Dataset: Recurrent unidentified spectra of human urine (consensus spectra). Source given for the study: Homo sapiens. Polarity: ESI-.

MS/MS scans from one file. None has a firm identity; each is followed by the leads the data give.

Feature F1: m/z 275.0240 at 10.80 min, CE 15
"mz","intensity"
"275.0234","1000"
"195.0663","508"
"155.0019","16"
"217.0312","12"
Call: Likely formula C10H12O7S ([M-H]-, ion C10H11O7S-). (p = 0.73).
Peak assignments: 195.0663 = C10H11O4-; 275.0234 = C10H11O7S- (precursor)
Ranked candidates for C10H12O7S [M-H]-: Dihydro-ferulic acid sulfate, COc1cc(CCC(=O)O)ccc1OS(=O)(=O)O (0.16); CCCC(=O)c1cc(OS(=O)(=O)O)c(O)cc1O (0.05); not listed (0.79)

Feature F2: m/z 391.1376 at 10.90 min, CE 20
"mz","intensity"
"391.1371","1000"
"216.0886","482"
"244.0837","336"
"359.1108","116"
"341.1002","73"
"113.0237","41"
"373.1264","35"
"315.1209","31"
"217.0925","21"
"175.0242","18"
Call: [M-H]- of C16H20N6O6, probably COC(=O)NC(C(=O)OC)C(O)Cc1c(C)nc2n(C)c3nc[nH]c3c(=O)n12. Likely class: Carboxylic acids and derivatives. (p = 0.73).
Peak assignments: 113.0237 = C5H5O3-; 315.1209 = C14H15N6O3-; 341.1002 = C15H13N6O4-; 359.1108 = C15H15N6O5-; 373.1264 = C16H17N6O5-; 391.1371 = C16H19N6O6- (precursor)
Ranked candidates for C16H20N6O6 [M-H]-: COC(=O)NC(C(=O)OC)C(O)Cc1c(C)nc2n(C)c3nc[nH]c3c(=O)n12 (0.73); not listed (0.27)

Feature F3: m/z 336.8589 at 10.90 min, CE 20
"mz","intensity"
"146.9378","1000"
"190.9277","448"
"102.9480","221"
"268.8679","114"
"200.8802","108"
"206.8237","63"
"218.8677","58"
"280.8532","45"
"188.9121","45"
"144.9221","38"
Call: Reads as inorganic or metal-containing ion. (p = 0.80)

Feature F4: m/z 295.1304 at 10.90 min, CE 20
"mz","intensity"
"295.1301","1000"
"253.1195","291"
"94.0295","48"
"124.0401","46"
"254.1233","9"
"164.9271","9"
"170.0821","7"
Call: Likely formula C14H20N2O5 ([M-H]-, ion C14H19N2O5-). (p = 0.87).
Peak assignments: 94.0295 = C5H4NO-; 124.0401 = C6H6NO2-; 253.1195 = C12H17N2O4-; 295.1301 = C14H19N2O5- (precursor)
Ranked candidates for C14H20N2O5 [M-H]-: CC(=O)NC(CCCCn1c(C=O)ccc1CO)C(=O)O (in silico) (0.10); not listed (0.90)

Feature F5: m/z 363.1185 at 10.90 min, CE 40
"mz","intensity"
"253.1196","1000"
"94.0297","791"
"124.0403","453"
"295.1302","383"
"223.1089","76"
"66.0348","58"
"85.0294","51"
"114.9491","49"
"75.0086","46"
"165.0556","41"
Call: Likely formula C14H20N2O5 ([M-H+HCOONa]-, ion C15H20N2NaO7-). This ion alone may not settle the call. (p = 0.78).
Peak assignments: 66.0348 = C4H4N-; 75.0086 = C2H3O3-; 85.0294 = C4H5O2-; 94.0297 = C5H4NO-; 124.0403 = C6H6NO2-; 165.0556 = C9H9O3-; 253.1196 = C12H17N2O4-; 295.1302 = C14H19N2O5-

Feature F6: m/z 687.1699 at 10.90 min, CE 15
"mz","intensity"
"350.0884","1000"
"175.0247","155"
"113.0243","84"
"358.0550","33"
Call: Low-mass fragments fit 113.0243 C5H5O3-. Formula candidates: C31H31N2O16-, score 0.17. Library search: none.

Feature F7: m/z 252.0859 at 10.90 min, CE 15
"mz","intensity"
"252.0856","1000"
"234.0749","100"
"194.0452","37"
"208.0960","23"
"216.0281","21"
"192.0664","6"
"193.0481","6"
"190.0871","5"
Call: Neutral losses: H2O to 234.0749, CO2 to 208.0960. No confident formula. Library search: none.

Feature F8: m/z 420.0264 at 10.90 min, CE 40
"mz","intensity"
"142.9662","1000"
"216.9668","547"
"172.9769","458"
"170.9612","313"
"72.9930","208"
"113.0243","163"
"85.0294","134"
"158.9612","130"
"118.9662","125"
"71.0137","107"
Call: Low-mass fragments fit 113.0243 C5H5O3-, 85.0294 C4H5O2-, 72.9930 C2HO3-, 71.0137 C3H3O2-. No confident formula. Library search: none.

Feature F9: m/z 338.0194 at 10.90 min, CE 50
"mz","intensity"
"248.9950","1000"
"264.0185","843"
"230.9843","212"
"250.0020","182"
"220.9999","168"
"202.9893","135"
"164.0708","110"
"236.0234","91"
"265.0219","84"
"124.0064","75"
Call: Neutral losses: C2H2O3 to 264.0185. Formula candidates: C10H12NO10S-, score 0.28. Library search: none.

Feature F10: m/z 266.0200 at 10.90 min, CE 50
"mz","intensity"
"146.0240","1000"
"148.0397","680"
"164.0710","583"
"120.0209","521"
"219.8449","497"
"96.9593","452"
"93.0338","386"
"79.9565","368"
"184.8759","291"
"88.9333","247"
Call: No confident formula. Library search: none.

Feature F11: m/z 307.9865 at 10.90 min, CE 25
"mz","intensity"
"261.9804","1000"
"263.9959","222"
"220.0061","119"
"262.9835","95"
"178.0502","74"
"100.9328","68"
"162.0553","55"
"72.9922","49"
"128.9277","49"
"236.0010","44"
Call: Neutral losses: CO2 to 263.9959, CH2O2 to 261.9804. Formula candidates: C9H8Cl2N3O5-, score 0.09. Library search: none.

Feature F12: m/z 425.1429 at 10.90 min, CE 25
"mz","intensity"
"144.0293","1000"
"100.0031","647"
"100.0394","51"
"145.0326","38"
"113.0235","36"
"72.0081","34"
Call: Low-mass fragments fit 100.0031 C3H2NO3-. Formula candidates: C16H29N2O7S2-, score 0.10. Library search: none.

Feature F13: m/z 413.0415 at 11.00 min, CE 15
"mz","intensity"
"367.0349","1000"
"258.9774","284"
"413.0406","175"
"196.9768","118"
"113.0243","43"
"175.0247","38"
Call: Reads as inorganic or metal-containing ion. This scan alone may not settle the call. (p = 0.77)

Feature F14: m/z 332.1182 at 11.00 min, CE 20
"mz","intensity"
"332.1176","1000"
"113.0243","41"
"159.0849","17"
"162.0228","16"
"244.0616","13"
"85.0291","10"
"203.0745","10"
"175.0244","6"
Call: Likely formula C14H23NO6S ([M-H]-, ion C14H22NO6S-). (p = 0.88).
Peak assignments: 85.0291 = C4H5O2-; 113.0243 = C5H5O3-; 159.0849 = C8H15OS-; 162.0228 = C5H8NO3S-; 175.0244 = C6H7O6-; 203.0745 = C9H15O3S-; 332.1176 = C14H22NO6S- (precursor)
Ranked candidates for C14H23NO6S [M-H]-: CC(=O)NC(CSC1CC(=O)OC1CCCCCO)C(=O)O (0.17); not listed (0.83)

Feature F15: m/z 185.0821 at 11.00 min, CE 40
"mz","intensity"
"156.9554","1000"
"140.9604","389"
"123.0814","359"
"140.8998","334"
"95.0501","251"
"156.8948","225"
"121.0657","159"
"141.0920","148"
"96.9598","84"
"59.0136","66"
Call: Likely formula C9H14O4 ([M-H]-, ion C9H13O4-). Much of the strong signal is not assigned to this ion.

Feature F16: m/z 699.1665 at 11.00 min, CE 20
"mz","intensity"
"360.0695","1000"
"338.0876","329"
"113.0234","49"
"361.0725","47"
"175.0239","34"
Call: Formula candidates: C26H35O22-, score 0.14. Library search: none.

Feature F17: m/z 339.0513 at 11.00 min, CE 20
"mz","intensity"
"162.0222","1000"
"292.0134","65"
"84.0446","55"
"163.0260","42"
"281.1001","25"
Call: Ion formula probably C11H19N2O4S3-.

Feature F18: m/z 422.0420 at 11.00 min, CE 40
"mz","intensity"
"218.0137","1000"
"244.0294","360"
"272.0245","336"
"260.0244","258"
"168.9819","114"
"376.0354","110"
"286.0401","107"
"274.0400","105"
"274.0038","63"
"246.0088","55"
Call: Neutral losses: CH2O2 to 376.0354. Formula candidates: C14H18NO10P2-, score 0.18; C16H18Cl2NO8-, score 0.08. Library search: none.

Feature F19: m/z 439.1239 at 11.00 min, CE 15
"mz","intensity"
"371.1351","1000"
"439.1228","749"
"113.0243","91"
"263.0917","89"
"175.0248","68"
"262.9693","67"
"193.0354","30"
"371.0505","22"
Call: Low-mass fragments fit 113.0243 C5H5O3-. Formula candidates: C14H24N4O10P-, score 0.29. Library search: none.

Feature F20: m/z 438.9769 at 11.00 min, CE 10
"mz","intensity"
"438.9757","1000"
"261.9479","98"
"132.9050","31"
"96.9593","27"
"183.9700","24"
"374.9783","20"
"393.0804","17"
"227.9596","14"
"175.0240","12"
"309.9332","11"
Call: Reads as inorganic or metal-containing ion. This scan alone may not settle the call. (p = 0.78)

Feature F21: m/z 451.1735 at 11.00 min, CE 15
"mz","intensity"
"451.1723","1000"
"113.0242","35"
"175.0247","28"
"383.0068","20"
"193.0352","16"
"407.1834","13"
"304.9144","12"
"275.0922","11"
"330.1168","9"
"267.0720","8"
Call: Neutral losses: CO2 to 407.1834. Low-mass fragments fit 113.0242 C5H5O3-. No confident formula. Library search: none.

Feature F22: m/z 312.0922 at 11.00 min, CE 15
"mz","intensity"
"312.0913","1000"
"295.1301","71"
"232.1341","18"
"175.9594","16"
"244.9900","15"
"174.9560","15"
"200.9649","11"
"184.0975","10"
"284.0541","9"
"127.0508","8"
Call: Neutral losses: SO3 to 232.1341. No confident formula. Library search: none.

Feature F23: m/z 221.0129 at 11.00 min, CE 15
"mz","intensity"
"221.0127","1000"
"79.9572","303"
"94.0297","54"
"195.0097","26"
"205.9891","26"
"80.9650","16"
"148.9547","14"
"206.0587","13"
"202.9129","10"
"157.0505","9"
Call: Formula candidates: C7H9O6S-, score 0.49. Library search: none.

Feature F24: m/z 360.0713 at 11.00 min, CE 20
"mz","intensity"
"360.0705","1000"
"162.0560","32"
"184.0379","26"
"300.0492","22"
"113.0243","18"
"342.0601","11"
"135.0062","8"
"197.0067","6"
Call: Neutral losses: H2O to 342.0601, C2H4O2 to 300.0492, C6H8O6 to 184.0379. Low-mass fragments fit 113.0243 C5H5O3-. No confident formula. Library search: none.

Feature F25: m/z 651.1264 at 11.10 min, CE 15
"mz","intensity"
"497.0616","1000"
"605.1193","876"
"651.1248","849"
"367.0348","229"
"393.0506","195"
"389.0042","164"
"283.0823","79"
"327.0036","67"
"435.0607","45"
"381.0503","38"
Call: Reads as inorganic or metal-containing ion. This scan alone may not settle the call. (p = 0.78)

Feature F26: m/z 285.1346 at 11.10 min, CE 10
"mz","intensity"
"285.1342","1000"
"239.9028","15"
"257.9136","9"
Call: Ion formula probably C14H21O6-. This ion alone may not settle the call.

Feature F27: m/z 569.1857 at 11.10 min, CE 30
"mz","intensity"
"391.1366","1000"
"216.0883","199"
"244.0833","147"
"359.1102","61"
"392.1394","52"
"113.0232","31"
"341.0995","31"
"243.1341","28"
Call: Likely formula C21H28N6O10 ([M+HCOO]-, ion C22H29N6O12-). This scan alone may not settle the call. (p = 0.83).
Ranked candidates for C21H28N6O10 [M+HCOO]-: COC(=O)NC(C(=O)OC)C(O)Cc1c(C)nc2n(C)c3c(ncn3C3OC(CO)C(O)C3O)c(=O)n12 (0.37); not listed (0.63)

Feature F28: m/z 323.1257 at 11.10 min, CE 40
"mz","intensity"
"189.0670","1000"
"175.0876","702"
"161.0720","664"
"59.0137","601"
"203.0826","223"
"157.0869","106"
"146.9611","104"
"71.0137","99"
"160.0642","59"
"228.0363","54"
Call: [M-H]- of C15H20N2O6, probably Quinoxalinedione + 2Methyl +, Cc1cc2[nH]c(=O)c(=O)n(CC(O)C(O)C(O)CO)c2cc1C. Likely class: Diazanaphthalenes. (p = 0.81).
Peak assignments: 59.0137 = C2H3O2-; 71.0137 = C3H3O2-; 157.0869 = C8H13O3-; 161.0720 = C9H9N2O-; 175.0876 = C10H11N2O-; 189.0670 = C10H9N2O2- (*n1c(=O)c(=O)[nH]c2cc(C)c(C)cc21); 203.0826 = C11H11N2O2- (*Cn1c(=O)c(=O)[nH]c2cc(C)c(C)cc21)
Ranked candidates for C15H20N2O6 [M-H]-: Quinoxalinedione + 2Methyl +, Cc1cc2[nH]c(=O)c(=O)n(CC(O)C(O)C(O)CO)c2cc1C (0.81); not listed (0.19)

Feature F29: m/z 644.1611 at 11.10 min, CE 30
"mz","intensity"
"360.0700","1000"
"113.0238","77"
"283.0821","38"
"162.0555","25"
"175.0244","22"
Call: Formula candidates: C30H30NO15-, score 0.19. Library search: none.

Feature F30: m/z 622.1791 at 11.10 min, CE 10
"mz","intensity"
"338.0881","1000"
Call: Ion formula probably C28H32NO15-. (p = 0.61).
Peak assignments: 338.0881 = C15H16NO8-

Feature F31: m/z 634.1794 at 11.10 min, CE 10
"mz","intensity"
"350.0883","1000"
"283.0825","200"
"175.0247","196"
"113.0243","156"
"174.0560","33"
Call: Formula candidates: C29H32NO15-, score 0.54. The first would be C29H33NO15 as [M-H]-. If C29H32NO15-: fragment formulas: 350.0883 C16H16NO8-, 283.0825 C13H15O7-, 175.0247 C6H7O6-, 113.0243 C5H5O3-. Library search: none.

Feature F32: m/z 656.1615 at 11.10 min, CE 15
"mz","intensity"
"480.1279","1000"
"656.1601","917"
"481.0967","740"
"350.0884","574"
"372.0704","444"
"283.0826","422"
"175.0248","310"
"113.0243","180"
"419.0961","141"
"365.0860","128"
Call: Neutral losses: C6H8O6 to 480.1279. Low-mass fragments fit 113.0243 C5H5O3-. Formula candidates: C24H35NO18P-, score 0.42. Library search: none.

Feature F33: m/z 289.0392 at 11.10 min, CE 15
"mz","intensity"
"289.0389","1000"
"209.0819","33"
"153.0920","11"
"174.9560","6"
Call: Likely formula C11H14O7S ([M-H]-, ion C11H13O7S-). This scan alone may not settle the call. (p = 0.93).
Peak assignments: 153.0920 = C9H13O2-; 209.0819 = C11H13O4-; 289.0389 = C11H13O7S- (precursor)

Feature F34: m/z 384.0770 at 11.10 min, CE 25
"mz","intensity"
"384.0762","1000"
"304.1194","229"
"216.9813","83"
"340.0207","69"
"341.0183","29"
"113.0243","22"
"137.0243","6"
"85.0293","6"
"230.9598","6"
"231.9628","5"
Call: Neutral losses: SO3 to 304.1194. Low-mass fragments fit 113.0243 C5H5O3-. No confident formula. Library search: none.
